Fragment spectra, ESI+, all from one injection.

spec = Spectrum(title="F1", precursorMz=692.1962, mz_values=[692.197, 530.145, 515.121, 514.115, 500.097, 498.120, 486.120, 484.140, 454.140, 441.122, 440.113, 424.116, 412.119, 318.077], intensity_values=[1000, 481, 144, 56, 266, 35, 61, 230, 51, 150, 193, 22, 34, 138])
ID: Likely formula C35H33NO14 ([M+H]+, ion C35H34NO14+). Estimated probability 0.83. Collision energy 27.5.
Peak formulas, by exact mass: 318.077: C19H12NO4+; 412.119: C25H18NO5+; 440.113: C26H18NO6+; 441.122: C26H19NO6+•; 454.140: C28H22O6+•; 484.140: C28H22NO7+; 486.120: C27H20NO8+; 498.120: C28H20NO8+; 500.097: C27H18NO9+; 514.115: C28H20NO9+; 515.121: C28H21NO9+•; 530.145: C29H24NO9+; 692.197: C35H34NO14+ (precursor)

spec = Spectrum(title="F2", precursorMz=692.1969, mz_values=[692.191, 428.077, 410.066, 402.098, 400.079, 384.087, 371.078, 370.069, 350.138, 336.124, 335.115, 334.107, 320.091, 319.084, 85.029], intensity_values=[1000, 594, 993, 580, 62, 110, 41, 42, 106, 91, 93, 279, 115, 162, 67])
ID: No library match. Tentative formulas, best first: C35H34NO14+, score 0.53. Under C35H34NO14+: main product ions: 428.077 C24H14NO7+, 402.098 C23H16NO6+, 384.087 C23H14NO5+, 371.078 C19H15O8+, 350.138 C21H20NO4+, 336.124 C20H18NO4+, 334.107 C20H16NO4+, 320.091 C19H14NO4+, 85.029 C4H5O2+. Collision energy 27.5.

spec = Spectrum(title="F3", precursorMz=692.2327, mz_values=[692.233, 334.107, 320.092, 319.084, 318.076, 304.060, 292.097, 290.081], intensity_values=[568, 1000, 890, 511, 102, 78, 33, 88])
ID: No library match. Tentative formulas, best first: C36H38NO13+, score 0.37. Collision energy 27.5.

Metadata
Organism listed for the study: Coptis chinensis
Acquired on: Q Exactive
Study: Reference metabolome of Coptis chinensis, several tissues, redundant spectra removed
